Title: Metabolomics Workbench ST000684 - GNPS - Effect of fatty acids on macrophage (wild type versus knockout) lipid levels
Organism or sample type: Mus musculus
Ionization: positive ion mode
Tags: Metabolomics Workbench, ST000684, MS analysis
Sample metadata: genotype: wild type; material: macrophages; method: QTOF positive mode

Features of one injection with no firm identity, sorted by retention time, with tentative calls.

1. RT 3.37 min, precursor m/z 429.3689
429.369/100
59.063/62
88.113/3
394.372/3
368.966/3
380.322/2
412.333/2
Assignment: The ion is C24H49N2O4+. This ion alone may not settle the call.

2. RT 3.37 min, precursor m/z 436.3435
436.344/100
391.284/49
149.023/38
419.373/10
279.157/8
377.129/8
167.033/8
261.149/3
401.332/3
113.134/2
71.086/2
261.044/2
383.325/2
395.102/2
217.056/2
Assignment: Likely formula C26H42O4 ([M+NH4]+, ion C26H46NO4+). Class: Benzene and substituted derivatives. A better scan would help confirm this.
Peak assignments: m/z 71.086 C5H11+ | m/z 149.023 C8H5O3+ | m/z 167.033 C8H7O4+ | m/z 279.157 C16H23O4+ | m/z 391.284 C24H39O4+ | m/z 436.344 C26H46NO4+ (precursor)

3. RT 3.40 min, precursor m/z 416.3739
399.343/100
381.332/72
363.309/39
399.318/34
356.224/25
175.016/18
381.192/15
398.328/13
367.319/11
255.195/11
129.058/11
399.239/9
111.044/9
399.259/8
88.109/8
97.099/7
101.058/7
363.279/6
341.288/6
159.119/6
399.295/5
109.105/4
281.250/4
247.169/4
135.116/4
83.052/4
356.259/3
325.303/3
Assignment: Ion formula probably C24H50NO4+.

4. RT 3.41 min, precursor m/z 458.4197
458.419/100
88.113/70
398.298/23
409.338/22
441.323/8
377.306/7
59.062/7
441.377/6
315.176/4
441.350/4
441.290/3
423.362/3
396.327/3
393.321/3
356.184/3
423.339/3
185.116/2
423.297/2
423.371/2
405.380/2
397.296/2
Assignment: Ion formula probably C27H56NO4+. A better scan would help confirm this.
Peak assignments: m/z 88.113 C5H14N+ | m/z 458.419 C27H56NO4+ (precursor)

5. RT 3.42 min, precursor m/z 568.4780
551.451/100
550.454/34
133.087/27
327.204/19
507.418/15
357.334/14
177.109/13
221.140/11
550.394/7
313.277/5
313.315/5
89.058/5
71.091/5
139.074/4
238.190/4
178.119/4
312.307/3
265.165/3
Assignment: Neutral losses: NH3 to 551.451. Fragments with one fitting formula: 133.087 C6H13O3+. Possible markers: 133.087 (polyethylene glycol unit).

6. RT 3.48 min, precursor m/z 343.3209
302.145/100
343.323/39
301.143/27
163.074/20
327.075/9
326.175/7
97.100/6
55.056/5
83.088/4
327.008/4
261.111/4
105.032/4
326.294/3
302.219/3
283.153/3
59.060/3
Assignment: The ion is C21H43O3+. This ion alone may not settle the call. Much of the strong signal is not assigned to this ion.

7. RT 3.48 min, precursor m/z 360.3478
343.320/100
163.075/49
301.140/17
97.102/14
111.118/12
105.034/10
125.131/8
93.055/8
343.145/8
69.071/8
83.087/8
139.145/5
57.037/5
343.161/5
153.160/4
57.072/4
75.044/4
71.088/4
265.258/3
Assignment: A weak lead: MG O-18:1, C21H42O3, [M+NH4]+.
Peak assignments: m/z 69.071 C5H9+ | m/z 93.055 C3H9O3+ | m/z 97.102 C7H13+ | m/z 111.118 C8H15+ | m/z 343.320 C21H43O3+

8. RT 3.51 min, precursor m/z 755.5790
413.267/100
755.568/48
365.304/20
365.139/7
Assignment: Formula candidates: C42H79N2O9+ (score 0.23, explains 86%); C47H79O7+ (score 0.10, explains 86%).

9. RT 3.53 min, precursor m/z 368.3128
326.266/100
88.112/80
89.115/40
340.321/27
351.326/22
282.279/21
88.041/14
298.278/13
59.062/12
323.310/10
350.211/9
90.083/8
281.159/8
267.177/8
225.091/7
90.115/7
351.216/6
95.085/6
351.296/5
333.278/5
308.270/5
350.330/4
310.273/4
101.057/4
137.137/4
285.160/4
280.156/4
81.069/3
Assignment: Neutral losses: C3H6 to 326.266. Fragments with one fitting formula: 95.085 C7H11+, 88.112 C5H14N+.

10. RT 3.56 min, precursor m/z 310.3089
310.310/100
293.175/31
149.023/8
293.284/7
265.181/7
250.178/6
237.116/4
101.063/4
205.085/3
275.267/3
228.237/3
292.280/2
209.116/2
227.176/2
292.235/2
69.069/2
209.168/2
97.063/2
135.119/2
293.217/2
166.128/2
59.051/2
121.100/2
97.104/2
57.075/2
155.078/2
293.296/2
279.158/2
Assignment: Ion formula probably C20H40NO+. A better scan would help confirm this.

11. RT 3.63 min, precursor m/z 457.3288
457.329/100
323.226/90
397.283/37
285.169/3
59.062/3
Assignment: The ion is C27H46NaO4+. This ion alone may not settle the call.

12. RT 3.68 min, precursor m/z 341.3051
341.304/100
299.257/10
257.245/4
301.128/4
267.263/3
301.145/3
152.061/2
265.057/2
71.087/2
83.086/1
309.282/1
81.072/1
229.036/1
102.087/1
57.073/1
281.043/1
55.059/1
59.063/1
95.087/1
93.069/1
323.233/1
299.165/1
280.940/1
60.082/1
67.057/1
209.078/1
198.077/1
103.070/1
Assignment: Ion formula probably C21H41O3+.

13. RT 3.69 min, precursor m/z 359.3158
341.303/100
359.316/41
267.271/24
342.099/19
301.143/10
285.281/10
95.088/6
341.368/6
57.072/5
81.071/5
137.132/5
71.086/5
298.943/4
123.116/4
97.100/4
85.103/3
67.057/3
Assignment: Likely the lipid MG 18:0 (C21H42O4, [M+H]+). A better scan would help confirm this.
Peak assignments: m/z 71.086 C5H11+ | m/z 137.132 C10H17+ | m/z 341.303 C21H41O3+ | m/z 359.316 C21H43O4+ (precursor)

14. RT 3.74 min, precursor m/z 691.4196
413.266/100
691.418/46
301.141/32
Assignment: Ion formula probably C40H60NaO8+. A better scan would help confirm this.
Peak assignments: m/z 301.141 C16H22NaO4+ | m/z 691.418 C40H60NaO8+ (precursor)

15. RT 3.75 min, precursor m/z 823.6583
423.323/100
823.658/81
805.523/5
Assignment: Ion formula probably C54H88NaO4+.
Peak assignments: m/z 423.323 C27H44NaO2+ | m/z 823.658 C54H88NaO4+ (precursor)

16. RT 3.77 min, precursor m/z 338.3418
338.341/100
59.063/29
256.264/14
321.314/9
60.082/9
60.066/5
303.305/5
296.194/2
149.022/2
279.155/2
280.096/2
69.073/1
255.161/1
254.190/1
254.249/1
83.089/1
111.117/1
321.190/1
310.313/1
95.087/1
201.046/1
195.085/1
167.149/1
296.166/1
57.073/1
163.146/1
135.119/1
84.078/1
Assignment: Neutral losses: NH3 to 321.314, H2O + NH3 to 303.305.

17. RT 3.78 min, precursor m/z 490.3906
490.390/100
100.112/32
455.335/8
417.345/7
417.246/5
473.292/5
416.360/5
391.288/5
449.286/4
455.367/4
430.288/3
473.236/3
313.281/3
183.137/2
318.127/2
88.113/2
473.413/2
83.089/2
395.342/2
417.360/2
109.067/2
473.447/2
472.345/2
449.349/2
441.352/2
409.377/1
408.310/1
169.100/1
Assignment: Ion formula probably C30H52NO4+.

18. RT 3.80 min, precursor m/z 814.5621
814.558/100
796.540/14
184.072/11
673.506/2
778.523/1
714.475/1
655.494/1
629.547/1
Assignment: Ion formula probably C44H81NO10P+.
Peak assignments: m/z 184.072 C5H15NO4P+ | m/z 629.547 C41H73O4+ | m/z 655.494 C41H67O6+ | m/z 673.506 C41H69O7+ | m/z 814.558 C44H81NO10P+ (precursor)

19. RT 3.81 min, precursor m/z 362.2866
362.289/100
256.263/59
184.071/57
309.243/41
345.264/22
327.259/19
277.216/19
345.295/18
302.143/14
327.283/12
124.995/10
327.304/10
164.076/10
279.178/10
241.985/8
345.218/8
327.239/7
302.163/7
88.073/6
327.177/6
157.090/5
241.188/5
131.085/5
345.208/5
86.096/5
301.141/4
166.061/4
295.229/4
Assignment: Fragments with one fitting formula: 131.085 C10H11+, 86.096 C5H12N+.
